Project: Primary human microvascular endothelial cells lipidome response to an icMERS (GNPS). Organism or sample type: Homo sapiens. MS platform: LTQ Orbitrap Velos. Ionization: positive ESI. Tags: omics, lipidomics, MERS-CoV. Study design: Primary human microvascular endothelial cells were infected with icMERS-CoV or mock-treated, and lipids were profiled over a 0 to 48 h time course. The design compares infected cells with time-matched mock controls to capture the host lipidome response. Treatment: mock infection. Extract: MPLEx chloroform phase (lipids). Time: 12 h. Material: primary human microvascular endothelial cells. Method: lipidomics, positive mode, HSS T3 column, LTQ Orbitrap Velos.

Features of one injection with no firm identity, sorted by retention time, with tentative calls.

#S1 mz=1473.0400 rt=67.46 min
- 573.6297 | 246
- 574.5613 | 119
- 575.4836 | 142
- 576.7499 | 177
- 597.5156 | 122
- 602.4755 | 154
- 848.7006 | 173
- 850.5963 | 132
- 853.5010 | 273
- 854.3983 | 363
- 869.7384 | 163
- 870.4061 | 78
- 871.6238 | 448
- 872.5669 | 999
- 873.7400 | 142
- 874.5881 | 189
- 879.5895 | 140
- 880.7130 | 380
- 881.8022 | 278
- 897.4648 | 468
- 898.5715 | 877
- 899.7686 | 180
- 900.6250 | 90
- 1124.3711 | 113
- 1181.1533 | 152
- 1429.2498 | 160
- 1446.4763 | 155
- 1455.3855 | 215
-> Tentative composition C81H150NO17P2+. What was isolated is the M+2 isotope of that ion.

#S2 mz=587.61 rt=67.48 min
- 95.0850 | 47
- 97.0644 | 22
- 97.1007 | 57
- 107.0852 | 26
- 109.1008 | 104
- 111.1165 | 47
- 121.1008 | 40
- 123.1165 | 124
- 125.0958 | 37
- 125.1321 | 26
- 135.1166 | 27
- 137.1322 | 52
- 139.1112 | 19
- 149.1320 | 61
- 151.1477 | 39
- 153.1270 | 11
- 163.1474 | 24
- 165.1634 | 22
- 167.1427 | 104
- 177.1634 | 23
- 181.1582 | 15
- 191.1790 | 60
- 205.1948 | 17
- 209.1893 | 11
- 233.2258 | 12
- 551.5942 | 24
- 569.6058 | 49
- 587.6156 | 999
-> Low-mass fragments fit 167.1427 C11H19O+, 165.1634 C12H21+, 163.1474 C12H19+, 153.1270 C10H17O+, 151.1477 C11H19+, 149.1320 C11H17+, 139.1112 C9H15O+, 137.1322 C10H17+, 135.1166 C10H15+, 125.1321 C9H17+, 125.0958 C8H13O+, 123.1165 C9H15+, 121.1008 C9H13+, 111.1165 C8H15+, 109.1008 C8H13+, 107.0852 C8H11+, 97.1007 C7H13+, 97.0644 C6H9O+, 95.0850 C7H11+. No formula scored well. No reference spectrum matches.

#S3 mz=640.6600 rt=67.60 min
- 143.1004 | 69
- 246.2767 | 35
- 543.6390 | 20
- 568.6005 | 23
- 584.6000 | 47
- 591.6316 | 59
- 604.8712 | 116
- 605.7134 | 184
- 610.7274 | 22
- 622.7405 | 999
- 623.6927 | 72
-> Reads as inorganic or metal-containing ion.

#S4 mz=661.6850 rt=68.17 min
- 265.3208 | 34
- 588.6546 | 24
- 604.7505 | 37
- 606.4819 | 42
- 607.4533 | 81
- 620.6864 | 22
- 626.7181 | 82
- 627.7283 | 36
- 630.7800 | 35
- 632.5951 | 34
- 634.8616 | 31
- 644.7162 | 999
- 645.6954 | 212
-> Reads as inorganic or metal-containing ion.

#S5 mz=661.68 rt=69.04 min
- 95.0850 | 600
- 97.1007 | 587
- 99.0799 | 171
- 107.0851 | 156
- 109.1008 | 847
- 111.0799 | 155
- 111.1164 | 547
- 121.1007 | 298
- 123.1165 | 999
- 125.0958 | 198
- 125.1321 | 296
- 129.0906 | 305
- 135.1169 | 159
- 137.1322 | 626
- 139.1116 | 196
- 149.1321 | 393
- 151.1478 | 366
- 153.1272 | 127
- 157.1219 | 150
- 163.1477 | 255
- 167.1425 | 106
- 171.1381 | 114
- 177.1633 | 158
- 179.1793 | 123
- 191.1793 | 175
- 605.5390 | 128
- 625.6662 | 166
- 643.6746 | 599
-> Low-mass fragments fit 171.1381 C10H19O2+, 167.1425 C11H19O+, 163.1477 C12H19+, 157.1219 C9H17O2+, 153.1272 C10H17O+, 151.1478 C11H19+, 149.1321 C11H17+, 139.1116 C9H15O+, 137.1322 C10H17+, 135.1169 C10H15+, 129.0906 C7H13O2+, 125.1321 C9H17+, 125.0958 C8H13O+, 123.1165 C9H15+, 121.1007 C9H13+, 111.1164 C8H15+, 111.0799 C7H11O+, 109.1008 C8H13+, 107.0851 C8H11+, 99.0799 C6H11O+, 97.1007 C7H13+, 95.0850 C7H11+. No formula scored well. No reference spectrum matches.

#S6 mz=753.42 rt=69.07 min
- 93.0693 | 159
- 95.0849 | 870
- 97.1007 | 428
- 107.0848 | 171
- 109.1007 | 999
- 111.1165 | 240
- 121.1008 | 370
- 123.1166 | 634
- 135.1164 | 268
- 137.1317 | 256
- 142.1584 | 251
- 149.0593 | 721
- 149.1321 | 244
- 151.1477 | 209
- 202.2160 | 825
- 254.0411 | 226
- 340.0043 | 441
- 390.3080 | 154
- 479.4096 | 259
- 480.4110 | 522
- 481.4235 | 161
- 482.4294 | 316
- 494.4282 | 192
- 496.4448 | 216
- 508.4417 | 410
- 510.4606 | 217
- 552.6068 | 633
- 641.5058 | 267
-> Low-mass fragments fit 151.1477 C11H19+, 149.1321 C11H17+, 142.1584 C9H20N+, 137.1317 C10H17+, 135.1164 C10H15+, 123.1166 C9H15+, 121.1008 C9H13+, 111.1165 C8H15+, 109.1007 C8H13+, 107.0848 C8H11+, 97.1007 C7H13+, 95.0849 C7H11+, 93.0693 C7H9+. No formula scored well. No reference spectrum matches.

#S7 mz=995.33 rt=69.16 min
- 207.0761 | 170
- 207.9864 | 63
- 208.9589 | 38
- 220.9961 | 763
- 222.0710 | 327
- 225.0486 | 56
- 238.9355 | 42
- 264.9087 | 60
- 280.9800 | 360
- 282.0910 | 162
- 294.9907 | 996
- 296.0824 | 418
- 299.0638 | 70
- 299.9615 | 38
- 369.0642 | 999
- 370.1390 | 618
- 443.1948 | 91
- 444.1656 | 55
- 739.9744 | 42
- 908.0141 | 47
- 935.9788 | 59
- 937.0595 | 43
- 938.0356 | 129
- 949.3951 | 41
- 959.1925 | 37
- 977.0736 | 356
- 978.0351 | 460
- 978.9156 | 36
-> Reads as siloxane background ion. This scan alone may not settle the call.

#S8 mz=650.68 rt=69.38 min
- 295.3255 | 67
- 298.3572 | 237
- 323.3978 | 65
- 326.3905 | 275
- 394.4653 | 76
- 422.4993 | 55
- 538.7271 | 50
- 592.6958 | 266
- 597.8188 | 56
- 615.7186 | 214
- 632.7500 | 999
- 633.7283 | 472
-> Reads as inorganic or metal-containing ion.

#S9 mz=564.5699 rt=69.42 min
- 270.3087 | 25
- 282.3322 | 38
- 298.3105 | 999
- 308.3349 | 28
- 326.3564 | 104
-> No formula scored well. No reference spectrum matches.

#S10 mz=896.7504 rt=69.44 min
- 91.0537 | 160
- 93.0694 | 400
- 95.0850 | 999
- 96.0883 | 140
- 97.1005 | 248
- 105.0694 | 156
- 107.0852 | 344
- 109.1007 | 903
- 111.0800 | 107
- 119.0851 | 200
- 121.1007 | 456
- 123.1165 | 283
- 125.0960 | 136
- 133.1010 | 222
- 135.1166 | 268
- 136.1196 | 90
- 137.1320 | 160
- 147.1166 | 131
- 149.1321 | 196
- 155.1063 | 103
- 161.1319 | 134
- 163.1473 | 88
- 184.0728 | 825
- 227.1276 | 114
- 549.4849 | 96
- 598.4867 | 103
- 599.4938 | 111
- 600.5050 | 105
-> Low-mass fragments fit 163.1473 C12H19+, 161.1319 C12H17+, 155.1063 C9H15O2+, 149.1321 C11H17+, 147.1166 C11H15+, 137.1320 C10H17+, 135.1166 C10H15+, 133.1010 C10H13+, 125.0960 C8H13O+, 123.1165 C9H15+, 121.1007 C9H13+, 119.0851 C9H11+, 111.0800 C7H11O+, 109.1007 C8H13+, 107.0852 C8H11+, 105.0694 C8H9+, 97.1005 C7H13+, 95.0850 C7H11+, 93.0694 C7H9+, 91.0537 C7H7+. Often a marker: 91.0537 (benzyl or tropylium); isomers are possible. No formula scored well. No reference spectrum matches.

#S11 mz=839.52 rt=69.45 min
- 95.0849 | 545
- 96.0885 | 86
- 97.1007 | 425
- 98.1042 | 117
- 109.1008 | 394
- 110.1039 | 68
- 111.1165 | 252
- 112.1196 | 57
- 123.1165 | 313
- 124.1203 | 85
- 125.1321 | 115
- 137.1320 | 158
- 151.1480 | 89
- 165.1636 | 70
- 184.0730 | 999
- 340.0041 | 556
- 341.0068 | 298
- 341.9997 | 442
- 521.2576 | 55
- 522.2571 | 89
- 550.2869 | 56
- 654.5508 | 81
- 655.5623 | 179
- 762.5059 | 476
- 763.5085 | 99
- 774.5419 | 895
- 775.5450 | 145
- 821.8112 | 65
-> Low-mass fragments fit 165.1636 C12H21+, 151.1480 C11H19+, 137.1320 C10H17+, 125.1321 C9H17+, 123.1165 C9H15+, 111.1165 C8H15+, 109.1008 C8H13+, 97.1007 C7H13+, 95.0849 C7H11+. No formula scored well. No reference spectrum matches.

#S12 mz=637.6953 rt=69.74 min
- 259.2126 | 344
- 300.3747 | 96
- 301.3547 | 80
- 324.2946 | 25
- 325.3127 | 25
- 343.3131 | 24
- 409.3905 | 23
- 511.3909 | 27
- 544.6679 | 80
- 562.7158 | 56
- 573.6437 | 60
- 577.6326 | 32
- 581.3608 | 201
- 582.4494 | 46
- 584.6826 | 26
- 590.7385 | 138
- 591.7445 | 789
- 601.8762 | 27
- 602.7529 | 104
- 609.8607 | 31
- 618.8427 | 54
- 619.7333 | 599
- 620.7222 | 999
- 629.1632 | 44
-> Reads as inorganic or metal-containing ion.

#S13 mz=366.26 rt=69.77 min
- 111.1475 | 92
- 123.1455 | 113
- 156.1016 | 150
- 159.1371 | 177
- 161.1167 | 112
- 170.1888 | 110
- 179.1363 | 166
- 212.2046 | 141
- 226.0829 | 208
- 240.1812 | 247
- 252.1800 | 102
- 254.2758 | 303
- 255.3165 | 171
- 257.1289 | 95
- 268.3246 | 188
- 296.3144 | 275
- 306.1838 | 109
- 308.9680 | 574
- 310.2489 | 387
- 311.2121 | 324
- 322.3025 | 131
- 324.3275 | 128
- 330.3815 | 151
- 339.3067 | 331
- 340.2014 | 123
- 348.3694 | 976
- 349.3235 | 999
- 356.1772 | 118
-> Low-mass fragments fit 161.1167 C8H17O3+, 156.1016 C8H14NO2+. No formula scored well. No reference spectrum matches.

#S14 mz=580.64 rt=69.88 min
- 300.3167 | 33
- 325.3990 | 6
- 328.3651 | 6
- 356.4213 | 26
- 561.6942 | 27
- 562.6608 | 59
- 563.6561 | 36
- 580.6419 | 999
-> Reads as inorganic or metal-containing ion. This scan alone may not settle the call.

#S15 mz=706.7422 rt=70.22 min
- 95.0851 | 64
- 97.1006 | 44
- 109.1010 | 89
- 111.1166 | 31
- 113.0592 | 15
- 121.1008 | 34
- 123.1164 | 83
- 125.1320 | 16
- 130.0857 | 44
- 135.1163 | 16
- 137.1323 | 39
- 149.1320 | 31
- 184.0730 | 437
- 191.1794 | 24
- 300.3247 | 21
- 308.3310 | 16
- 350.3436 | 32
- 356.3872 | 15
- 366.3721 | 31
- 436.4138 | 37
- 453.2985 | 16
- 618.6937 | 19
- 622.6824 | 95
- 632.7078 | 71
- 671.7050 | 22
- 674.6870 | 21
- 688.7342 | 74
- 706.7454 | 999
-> Low-mass fragments fit 149.1320 C11H17+, 137.1323 C10H17+, 130.0857 C6H12NO2+, 123.1164 C9H15+, 121.1008 C9H13+, 111.1166 C8H15+, 109.1010 C8H13+, 97.1006 C7H13+, 95.0851 C7H11+. No formula scored well. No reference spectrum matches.
